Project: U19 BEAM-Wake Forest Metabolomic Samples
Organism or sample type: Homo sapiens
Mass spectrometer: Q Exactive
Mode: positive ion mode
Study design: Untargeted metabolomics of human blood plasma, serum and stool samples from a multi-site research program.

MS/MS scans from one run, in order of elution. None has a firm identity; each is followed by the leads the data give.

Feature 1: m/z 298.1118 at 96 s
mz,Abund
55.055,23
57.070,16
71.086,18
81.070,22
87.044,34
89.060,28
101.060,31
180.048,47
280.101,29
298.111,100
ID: C14H20NO4S+; most likely C14H19NO4S as [M+H]+. No structure assigned.
Assigned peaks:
- 298.111: C14H20NO4S+ precursor
- 280.101: C14H18NO3S+ loss of H2O
- 180.048: C9H10NOS+
- 101.060: C5H9O2+
- 87.044: C4H7O2+
- 81.070: C6H9+
- 71.086: C5H11+
- 57.070: C4H9+
- 55.055: C4H7+

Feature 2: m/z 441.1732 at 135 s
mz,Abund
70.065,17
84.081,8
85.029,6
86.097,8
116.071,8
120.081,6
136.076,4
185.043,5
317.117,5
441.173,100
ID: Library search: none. No formula scored well. By mass alone: 136.076 C8H10NO+, 120.081 C8H10N+, 116.071 C5H10NO2+, 86.097 C5H12N+, 85.029 C4H5O2+, 84.081 C5H10N+, 70.065 C4H8N+. Possible markers: 136.076 (tyrosine immonium), 120.081 (phenylalanine immonium), 86.097 (leucine or isoleucine immonium).

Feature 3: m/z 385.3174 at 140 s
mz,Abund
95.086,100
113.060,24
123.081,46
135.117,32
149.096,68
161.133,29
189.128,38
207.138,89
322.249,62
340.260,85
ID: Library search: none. Tentative formulas, best first: C20H41N4O3+ (90% of fragment height). If right, neutral C20H40N4O3, [M+H]+. If C20H41N4O3+: fragments: 340.260 C18H34N3O3+, 322.249 C18H32N3O2+, 207.138 C13H19O2+, 189.128 C13H17O+, 161.133 C12H17+, 149.096 C10H13O+, 135.117 C10H15+, 123.081 C8H11O+, 113.060 C6H9O2+, 95.086 C7H11+. Mass differences fit C2H7N to 340.260.

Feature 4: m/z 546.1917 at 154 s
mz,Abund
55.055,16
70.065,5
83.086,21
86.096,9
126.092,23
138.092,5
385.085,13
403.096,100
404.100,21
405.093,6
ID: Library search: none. No formula scored well. By mass alone: 138.092 C8H12NO+, 126.092 C7H12NO+, 86.096 C5H12N+, 83.086 C6H11+, 70.065 C4H8N+, 55.055 C4H7+.

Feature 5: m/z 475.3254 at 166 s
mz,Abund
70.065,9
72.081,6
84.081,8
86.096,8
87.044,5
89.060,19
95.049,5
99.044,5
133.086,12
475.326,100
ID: [M+Na]+ of C24H44N4O4; best candidate, uncertain: O=C1CCCCC(=O)NCCCCCCNC(=O)CCCCC(=O)NCCCCCCN1. Likely class: Lactams. Another ion of the same compound would help confirm this.
Assigned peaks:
- 475.326: C24H44N4NaO4+ precursor
- 99.044: C5H7O2+
- 95.049: C6H7O+
- 87.044: C4H7O2+
- 86.096: C5H12N+
- 84.081: C5H10N+
- 72.081: C4H10N+
- 70.065: C4H8N+

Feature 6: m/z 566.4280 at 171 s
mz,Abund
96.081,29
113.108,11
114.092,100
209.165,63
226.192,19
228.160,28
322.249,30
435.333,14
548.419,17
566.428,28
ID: [M+H]+ of C30H55N5O5; best candidate, uncertain: O=C1CCCCCNC(=O)CCCCCNC(=O)CCCCCNC(=O)CCCCCNC(=O)CCCCCN1.
Assigned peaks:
- 566.428: C30H56N5O5+ precursor
- 548.419: C30H54N5O4+ loss of H2O
- 435.333: C24H43N4O3+
- 322.249: C18H32N3O2+
- 228.160: C12H22NO3+
- 226.192: C12H24N3O+
- 209.165: C12H21N2O+
- 114.092: C6H12NO+
- 113.108: C6H13N2+
- 96.081: C6H10N+
Candidates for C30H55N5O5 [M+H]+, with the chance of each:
- O=C1CCCCCNC(=O)CCCCCNC(=O)CCCCCNC(=O)CCCCCNC(=O)CCCCCN1, p=0.56
- none of these, p=0.44

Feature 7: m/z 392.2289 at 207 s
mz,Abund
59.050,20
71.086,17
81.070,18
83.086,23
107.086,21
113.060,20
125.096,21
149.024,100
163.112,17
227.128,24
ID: Best ion formula, uncertain: C18H34NO8+. Another ion of the same compound would help confirm this.
Assigned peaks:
- 227.128: C12H19O4+
- 163.112: C11H15O+
- 149.024: C8H5O3+
- 125.096: C8H13O+
- 113.060: C6H9O2+
- 107.086: C8H11+
- 83.086: C6H11+
- 81.070: C6H9+
- 71.086: C5H11+
- 59.050: C3H7O+

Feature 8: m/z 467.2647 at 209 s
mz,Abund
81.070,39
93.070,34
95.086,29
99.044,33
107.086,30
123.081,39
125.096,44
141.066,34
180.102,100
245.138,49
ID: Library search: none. No formula scored well. By mass alone: 141.066 C6H9N2O2+, 125.096 C8H13O+, 123.081 C8H11O+, 107.086 C8H11+, 99.044 C5H7O2+, 95.086 C7H11+, 93.070 C7H9+, 81.070 C6H9+.

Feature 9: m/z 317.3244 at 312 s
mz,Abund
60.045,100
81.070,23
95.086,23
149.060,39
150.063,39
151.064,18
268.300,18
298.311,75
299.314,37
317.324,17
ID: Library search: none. No formula scored well. By mass alone: 95.086 C7H11+, 81.070 C6H9+, 60.045 C2H6NO+.

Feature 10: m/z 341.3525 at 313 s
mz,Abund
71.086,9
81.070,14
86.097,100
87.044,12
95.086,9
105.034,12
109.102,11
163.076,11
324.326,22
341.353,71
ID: C21H45N2O+; most likely C21H44N2O as [M+H]+. No structure assigned. A better scan would help confirm this.
Assigned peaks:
- 341.353: C21H45N2O+ precursor
- 324.326: C21H42NO+ loss of NH3
- 109.102: C8H13+
- 95.086: C7H11+
- 86.097: C5H12N+
- 81.070: C6H9+
- 71.086: C5H11+

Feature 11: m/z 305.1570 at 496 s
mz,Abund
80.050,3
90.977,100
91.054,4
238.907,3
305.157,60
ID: The ion is C12H26NaO7+. Another ion of the same compound would help confirm this. Much of the strong signal is not assigned to this ion.
